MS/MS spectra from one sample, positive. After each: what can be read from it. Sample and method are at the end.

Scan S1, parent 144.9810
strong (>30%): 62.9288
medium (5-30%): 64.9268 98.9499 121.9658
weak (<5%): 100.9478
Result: Reads as inorganic or metal-containing ion. Confidence 0.80. Retention time: 688 s.

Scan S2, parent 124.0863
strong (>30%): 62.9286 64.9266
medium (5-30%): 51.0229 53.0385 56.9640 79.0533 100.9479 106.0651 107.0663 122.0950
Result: Ion formula probably C6H10N3+. This spectrum alone may not be enough to confirm it. Much of the strong signal is not assigned to this ion. Retention time: 709 s.

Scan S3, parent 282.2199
strong (>30%): 134.0960 [C9H12N+]
medium (5-30%): 59.0487 72.0443 106.0646 [C7H8N+] 135.0993 210.1275 [C15H16N+ (loss of C5H12)] 211.1333 220.0593 282.2206 [precursor]
weak (<5%): 57.0698 [C4H9+]
Result: Tentatively N-phenyl-4-(2,4,4-trimethylpentan-2-yl)aniline, CC(C)(C)CC(C)(C)c1ccc(Nc2ccccc2)cc1 (C20H27N, [M+H]+). Confidence 0.53. Retention time: 716 s.
Structure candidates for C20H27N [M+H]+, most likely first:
53% N-phenyl-4-(2,4,4-trimethylpentan-2-yl)aniline, CC(C)(C)CC(C)(C)c1ccc(Nc2ccccc2)cc1
10% DBDPA, CC(C)(C)c1ccc(Nc2ccc(C(C)(C)C)cc2)cc1
6% 4-(2-methylheptan-2-yl)-N-phenylaniline, CCCCCC(C)(C)c1ccc(Nc2ccccc2)cc1
31% not listed

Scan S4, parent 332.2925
strong (>30%): 72.0441 [C3H6NO+] 91.0544 [C7H7+]
medium (5-30%): 46.0650 [C2H8N+] 67.0535 [C5H7+] 69.0707 [C5H9+] 79.0536 [C6H7+] 81.0691 [C6H9+] 93.0690 [C7H9+] 95.0852 [C7H11+] 105.0687 [C8H9+]
Result: Tentatively the lipid FA 20:4 amide of dimethylamine (C22H37NO, [M+H]+). Confidence 0.66. Retention time: 719 s.

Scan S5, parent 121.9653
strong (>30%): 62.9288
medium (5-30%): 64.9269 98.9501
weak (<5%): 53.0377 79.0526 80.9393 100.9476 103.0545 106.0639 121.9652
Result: Reads as inorganic or metal-containing ion. Confidence 0.80. Retention time: 726 s.

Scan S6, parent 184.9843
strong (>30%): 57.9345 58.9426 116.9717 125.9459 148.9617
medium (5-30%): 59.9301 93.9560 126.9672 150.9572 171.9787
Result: Reads as inorganic or metal-containing ion. Confidence 0.80. Retention time: 786 s.

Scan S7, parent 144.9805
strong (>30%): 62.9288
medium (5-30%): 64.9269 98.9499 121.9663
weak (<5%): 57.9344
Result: Reads as inorganic or metal-containing ion. Confidence 0.80. Retention time: 803 s.

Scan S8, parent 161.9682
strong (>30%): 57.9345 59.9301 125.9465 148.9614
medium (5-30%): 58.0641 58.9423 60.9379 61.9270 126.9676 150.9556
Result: Reads as inorganic or metal-containing ion. Confidence 0.80. Retention time: 823 s.

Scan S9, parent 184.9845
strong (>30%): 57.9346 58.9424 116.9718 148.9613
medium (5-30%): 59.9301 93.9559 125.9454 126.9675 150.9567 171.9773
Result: Reads as inorganic or metal-containing ion. Confidence 0.80. Retention time: 830 s.

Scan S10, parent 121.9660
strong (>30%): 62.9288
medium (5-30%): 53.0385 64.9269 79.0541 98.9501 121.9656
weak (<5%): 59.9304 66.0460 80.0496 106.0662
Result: Reads as inorganic or metal-containing ion. Confidence 0.80. Retention time: 833 s.

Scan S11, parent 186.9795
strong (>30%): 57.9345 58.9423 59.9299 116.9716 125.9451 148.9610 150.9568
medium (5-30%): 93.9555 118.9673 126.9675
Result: Reads as inorganic or metal-containing ion. Confidence 0.65. Retention time: 838 s.

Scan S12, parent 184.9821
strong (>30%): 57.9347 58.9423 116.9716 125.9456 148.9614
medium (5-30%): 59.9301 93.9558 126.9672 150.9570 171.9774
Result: Reads as inorganic or metal-containing ion. Confidence 0.80. Retention time: 856 s.

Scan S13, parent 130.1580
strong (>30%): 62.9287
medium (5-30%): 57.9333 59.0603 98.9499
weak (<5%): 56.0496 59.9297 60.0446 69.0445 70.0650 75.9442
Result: Ion formula probably C8H20N+. Much of the strong signal is not assigned to this ion. Retention time: 876 s.

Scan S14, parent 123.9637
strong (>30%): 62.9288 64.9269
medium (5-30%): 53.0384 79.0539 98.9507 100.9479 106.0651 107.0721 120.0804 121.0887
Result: No formula scored well. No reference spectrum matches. Retention time: 879 s.

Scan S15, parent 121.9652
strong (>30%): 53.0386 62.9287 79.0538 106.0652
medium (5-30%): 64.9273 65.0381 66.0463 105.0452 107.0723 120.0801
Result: Reads as inorganic or metal-containing ion. This scan alone may not settle the call. Confidence 0.78. Retention time: 880 s.

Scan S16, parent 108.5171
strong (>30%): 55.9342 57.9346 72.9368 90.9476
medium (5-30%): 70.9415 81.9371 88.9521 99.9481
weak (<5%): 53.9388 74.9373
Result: Reads as inorganic or metal-containing ion. Confidence 0.80. Retention time: 887 s.

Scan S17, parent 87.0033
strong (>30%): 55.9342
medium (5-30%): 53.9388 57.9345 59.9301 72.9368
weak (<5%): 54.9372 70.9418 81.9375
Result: Reads as inorganic or metal-containing ion. Confidence 0.80. Retention time: 889 s.

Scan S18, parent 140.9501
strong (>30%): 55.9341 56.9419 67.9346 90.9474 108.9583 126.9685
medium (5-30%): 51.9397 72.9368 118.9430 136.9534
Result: Reads as inorganic or metal-containing ion. Confidence 0.80. Retention time: 898 s.

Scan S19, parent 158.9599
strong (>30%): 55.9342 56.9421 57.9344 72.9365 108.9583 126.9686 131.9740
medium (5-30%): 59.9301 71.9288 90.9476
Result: Reads as inorganic or metal-containing ion. Confidence 0.80. Retention time: 900 s.

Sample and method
Sample origin: Scopalina hapalia
Preparation in this study: Lyophilized sponge extracted with CH2Cl2/CH3OH (1:1), nonpolar lipids removed, fractionated by MPLC; UHPLC-HRMS/MS in positive mode on a Bruker instrument.
Extract: dichloromethane-methanol (1:1) crude extract
Material: marine sponge
Method: UHPLC-HRMS/MS positive mode
Dataset: Scopalina crude extracts
